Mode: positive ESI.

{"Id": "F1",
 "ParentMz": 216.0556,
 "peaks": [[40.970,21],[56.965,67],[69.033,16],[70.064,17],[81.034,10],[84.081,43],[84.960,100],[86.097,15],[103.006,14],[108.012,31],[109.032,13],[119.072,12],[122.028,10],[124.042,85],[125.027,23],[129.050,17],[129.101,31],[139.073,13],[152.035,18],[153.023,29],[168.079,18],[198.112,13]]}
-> Fragments with one fitting formula: 81.034 C5H5O+. No formula scored well. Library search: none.

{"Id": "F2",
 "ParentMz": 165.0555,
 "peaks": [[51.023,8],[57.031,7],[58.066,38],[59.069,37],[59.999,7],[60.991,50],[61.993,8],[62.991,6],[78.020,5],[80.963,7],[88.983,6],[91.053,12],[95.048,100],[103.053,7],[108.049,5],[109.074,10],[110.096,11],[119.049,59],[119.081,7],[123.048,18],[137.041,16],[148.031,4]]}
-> Mass differences fit CH2O2 to 119.049. Fragments with one fitting formula: 119.081 C4H11N2O2+, 58.066 C3H8N+, 51.023 C4H3+. No formula scored well. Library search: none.

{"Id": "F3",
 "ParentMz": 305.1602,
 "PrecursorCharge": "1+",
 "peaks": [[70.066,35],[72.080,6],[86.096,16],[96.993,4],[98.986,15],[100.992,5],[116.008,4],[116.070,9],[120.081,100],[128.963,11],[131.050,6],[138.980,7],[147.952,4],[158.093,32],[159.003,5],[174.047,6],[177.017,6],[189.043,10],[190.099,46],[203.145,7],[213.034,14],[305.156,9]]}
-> C15H21N4O3+; most likely C15H20N4O3 as [M+H]+. No structure assigned. Estimated probability 0.80.
Assigned peaks: 190.099 C12H14O2+•; 189.043 C10H7NO3+•; 158.093 C6H12N3O2+; 131.050 C9H7O+; 120.081 C8H10N+; 116.070 C5H10NO2+; 86.096 C5H12N+; 70.066 C4H8N+

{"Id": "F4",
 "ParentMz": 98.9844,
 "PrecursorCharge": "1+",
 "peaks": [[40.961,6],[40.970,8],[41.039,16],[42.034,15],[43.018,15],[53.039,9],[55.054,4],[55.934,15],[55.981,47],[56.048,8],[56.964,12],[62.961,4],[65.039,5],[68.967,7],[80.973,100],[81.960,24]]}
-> Likely inorganic or metal-containing ion. Estimated probability 0.80.

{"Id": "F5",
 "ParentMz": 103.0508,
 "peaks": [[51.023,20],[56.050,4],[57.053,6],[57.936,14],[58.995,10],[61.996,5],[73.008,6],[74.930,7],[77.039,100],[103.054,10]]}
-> Fragments with one fitting formula: 51.023 C4H3+. No formula scored well. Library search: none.

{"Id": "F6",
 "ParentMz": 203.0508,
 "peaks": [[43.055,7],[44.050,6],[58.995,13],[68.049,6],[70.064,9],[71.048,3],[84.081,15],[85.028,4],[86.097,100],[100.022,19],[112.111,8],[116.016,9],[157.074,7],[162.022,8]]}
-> Fragments with one fitting formula: 44.050 C2H6N+. No formula scored well. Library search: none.

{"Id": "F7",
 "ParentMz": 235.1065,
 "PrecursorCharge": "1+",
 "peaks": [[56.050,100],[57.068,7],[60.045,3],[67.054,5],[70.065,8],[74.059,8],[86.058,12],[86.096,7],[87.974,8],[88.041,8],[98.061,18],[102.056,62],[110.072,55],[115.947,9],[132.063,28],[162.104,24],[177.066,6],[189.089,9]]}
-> Tentative composition C12H15N2O3+. Estimated probability 0.52.
Assigned peaks: 177.066 C9H9N2O2+ (loss of C3H6O); 162.104 C11H14O+•; 102.056 C4H8NO2+; 74.059 C3H8NO+; 70.065 C4H8N+; 67.054 C5H7+; 56.050 C3H6N+

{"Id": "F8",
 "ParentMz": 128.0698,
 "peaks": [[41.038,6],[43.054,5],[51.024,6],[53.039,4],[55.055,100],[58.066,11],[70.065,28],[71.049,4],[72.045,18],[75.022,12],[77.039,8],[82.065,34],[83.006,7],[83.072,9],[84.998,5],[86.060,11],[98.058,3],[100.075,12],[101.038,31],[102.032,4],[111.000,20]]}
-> C6H10NO2+; most likely C6H9NO2 as [M+H]+. No structure assigned. Estimated probability 0.70.
Assigned peaks: 100.075 C5H10NO+ (loss of CO); 86.060 C4H8NO+ (loss of C2H2O); 82.065 C5H8N+ (loss of CH2O2); 72.045 C3H6NO+ (loss of C3H4O); 71.049 C4H7O+ (loss of C2H3NO); 70.065 C4H8N+ (loss of C2H2O2); 58.066 C3H8N+ (loss of C3H2O2); 55.055 C4H7+ (loss of C2H3NO2); 51.024 C4H3+ (loss of C2H7NO2); 43.054 C3H7+ (loss of C3H3NO2); 41.038 C3H5+ (loss of C3H5NO2)

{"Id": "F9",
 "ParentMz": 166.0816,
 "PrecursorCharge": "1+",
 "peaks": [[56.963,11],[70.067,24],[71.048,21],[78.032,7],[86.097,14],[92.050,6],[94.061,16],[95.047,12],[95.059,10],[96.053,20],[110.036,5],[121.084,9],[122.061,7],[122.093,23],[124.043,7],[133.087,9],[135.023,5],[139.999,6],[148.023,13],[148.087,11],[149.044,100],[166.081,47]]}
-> No formula scored well. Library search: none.

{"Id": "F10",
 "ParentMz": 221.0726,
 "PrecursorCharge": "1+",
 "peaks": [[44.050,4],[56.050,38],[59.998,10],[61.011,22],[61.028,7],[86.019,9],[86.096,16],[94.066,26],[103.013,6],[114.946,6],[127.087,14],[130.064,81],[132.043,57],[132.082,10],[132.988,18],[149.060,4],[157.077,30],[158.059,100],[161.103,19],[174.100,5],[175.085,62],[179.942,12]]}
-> Fragments with one fitting formula: 61.028 C2H5O2+, 56.050 C3H6N+. No formula scored well. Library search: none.

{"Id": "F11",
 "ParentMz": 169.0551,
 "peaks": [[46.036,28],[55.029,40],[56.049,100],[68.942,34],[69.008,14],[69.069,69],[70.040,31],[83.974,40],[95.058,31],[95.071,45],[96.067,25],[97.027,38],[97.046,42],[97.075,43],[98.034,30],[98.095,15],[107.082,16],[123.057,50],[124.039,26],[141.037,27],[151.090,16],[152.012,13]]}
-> Fragments with one fitting formula: 70.040 C2H4N3+, 56.049 C3H6N+, 55.029 C2H3N2+. No formula scored well. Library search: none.

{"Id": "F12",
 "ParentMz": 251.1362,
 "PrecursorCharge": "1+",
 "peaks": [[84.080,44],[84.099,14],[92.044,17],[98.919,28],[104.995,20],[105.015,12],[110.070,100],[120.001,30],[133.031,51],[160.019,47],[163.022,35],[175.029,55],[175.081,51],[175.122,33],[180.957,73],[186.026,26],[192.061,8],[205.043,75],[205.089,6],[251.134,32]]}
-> Fragments with one fitting formula: 84.080 C5H10N+. Possible markers: 84.080 (lysine or pipecolate immonium). No formula scored well. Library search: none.

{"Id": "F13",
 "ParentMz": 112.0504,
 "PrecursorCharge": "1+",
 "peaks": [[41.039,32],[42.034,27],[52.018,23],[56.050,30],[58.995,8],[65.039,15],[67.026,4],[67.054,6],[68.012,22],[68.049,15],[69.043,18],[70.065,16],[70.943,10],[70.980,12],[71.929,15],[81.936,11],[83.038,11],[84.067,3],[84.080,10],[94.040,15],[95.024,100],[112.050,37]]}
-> [M+H]+ of C4H5N3O; best candidate, uncertain: Cytosine, N=c1ccnc(O)[nH]1. Estimated probability 0.56.
Assigned peaks: 112.050 C4H6N3O+ (precursor); 95.024 C4H3N2O+ (loss of NH3); 94.040 C4H4N3+ (loss of H2O); 68.012 C3H2NO+ (loss of CH4N2); 56.050 C3H6N+ (loss of CN2O); 52.018 C3H2N+ (loss of CH4N2O); 42.034 C2H4N+ (loss of C2H2N2O); 41.039 C3H5+ (loss of CHN3O)
Possible structures for C4H5N3O [M+H]+ (probability): Cytosine, N=c1ccnc(O)[nH]1 (56%); none of these (44%)

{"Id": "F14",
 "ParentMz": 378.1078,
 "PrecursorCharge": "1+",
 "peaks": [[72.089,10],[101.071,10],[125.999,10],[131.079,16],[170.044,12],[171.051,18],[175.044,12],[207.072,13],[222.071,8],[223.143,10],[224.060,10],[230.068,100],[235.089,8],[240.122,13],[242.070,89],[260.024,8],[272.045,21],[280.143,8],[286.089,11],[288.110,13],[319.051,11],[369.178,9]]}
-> Fragments with one fitting formula: 101.071 C4H9N2O+. Formula candidates: C15H19F3N3O3S+, score 0.46. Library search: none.

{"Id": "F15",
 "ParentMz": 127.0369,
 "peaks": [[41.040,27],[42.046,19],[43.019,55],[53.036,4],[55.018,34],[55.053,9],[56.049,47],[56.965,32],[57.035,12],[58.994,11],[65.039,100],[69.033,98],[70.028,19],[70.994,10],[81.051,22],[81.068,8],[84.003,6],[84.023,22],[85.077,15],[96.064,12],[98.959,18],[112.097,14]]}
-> Fragments with one fitting formula: 70.028 C3H4NO+, 55.018 C3H3O+. No formula scored well. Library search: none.

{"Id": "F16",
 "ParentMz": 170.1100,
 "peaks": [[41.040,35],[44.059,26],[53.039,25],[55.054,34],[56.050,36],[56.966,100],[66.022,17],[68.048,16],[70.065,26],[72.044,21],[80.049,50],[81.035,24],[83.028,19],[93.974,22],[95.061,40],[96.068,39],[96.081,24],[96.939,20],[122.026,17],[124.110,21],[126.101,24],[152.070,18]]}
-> No formula scored well. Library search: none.

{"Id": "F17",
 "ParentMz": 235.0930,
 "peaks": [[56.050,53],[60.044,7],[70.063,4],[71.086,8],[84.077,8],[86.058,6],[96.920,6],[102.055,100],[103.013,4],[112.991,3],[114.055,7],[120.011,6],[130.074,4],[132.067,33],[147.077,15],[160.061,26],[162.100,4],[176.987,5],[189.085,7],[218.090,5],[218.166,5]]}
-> [M+H]+ of C8H14N2O6; best candidate, uncertain: Ethylenediaminetriacetic acid, O=C(O)CNCCN(CC(=O)O)CC(=O)O. Class: Carboxylic acids and derivatives. Estimated probability 0.67.
Assigned peaks: 160.061 C6H10NO4+ (loss of C2H5NO2); 114.055 C5H8NO2+; 102.055 C4H8NO2+; 71.086 C5H11+; 60.044 C2H6NO+; 56.050 C3H6N+
Possible structures for C8H14N2O6 [M+H]+ (probability): Ethylenediaminetriacetic acid, O=C(O)CNCCN(CC(=O)O)CC(=O)O (67%); none of these (33%)

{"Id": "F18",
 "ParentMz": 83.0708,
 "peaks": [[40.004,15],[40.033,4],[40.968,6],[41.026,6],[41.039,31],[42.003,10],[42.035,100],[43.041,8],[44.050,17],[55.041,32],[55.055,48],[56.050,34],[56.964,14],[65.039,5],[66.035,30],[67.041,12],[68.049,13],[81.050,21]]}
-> Fragments with one fitting formula: 68.049 C4H6N+. No formula scored well. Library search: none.

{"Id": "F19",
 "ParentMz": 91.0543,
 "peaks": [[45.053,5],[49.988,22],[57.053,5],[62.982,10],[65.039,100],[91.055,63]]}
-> Fragments with one fitting formula: 65.039 C5H5+. Formula candidates: C7H7+, score 0.82. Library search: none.

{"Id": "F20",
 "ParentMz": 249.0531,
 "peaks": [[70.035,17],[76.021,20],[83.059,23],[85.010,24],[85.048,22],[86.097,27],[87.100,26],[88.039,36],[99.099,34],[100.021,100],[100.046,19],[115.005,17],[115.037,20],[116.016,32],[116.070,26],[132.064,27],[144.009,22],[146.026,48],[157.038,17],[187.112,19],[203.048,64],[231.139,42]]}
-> Tentative composition C8H13N2O5S+. Class: Carboxylic acids and derivatives. Estimated probability 0.89.
Assigned peaks: 203.048 C7H11N2O3S+ (loss of CH2O2); 146.026 C5H8NO2S+; 116.070 C5H10NO2+; 116.016 C4H6NOS+; 100.021 C4H6NS+; 88.039 C3H6NO2+; 86.097 C5H12N+; 85.010 C4H5S+; 83.059 C4H7N2+; 76.021 C2H6NS+
Possible structures for C8H12N2O5S [M+H]+ (probability): CC1(C(=O)O)NC(C(=O)NCC(=O)O)CS1 (in silico) (8%); O=C(O)CNC(=O)C1CSCC(C(=O)O)N1 (in silico) (4%); none of these (88%)

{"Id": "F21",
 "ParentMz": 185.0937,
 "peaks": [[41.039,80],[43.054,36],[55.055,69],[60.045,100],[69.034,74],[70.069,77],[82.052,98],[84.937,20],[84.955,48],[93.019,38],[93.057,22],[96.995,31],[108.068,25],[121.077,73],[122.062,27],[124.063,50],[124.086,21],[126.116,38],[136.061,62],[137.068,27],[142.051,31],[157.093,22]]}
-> Fragments with one fitting formula: 60.045 C2H6NO+, 43.054 C3H7+, 41.039 C3H5+. No formula scored well. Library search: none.

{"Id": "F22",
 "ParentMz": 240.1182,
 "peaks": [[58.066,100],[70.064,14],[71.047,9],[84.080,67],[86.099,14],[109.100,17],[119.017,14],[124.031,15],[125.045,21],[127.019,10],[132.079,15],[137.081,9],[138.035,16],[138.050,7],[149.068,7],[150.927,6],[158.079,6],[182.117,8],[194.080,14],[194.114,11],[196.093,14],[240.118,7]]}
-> Mass differences fit CH2O2 to 194.114. Fragments with one fitting formula: 58.066 C3H8N+. No formula scored well. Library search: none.

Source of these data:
Species: Homo sapiens
Mass spectrometer: 6545 Q-TOF LC/MS
Data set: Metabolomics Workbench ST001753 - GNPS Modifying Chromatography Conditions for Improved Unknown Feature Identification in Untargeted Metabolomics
Keywords: GNPS
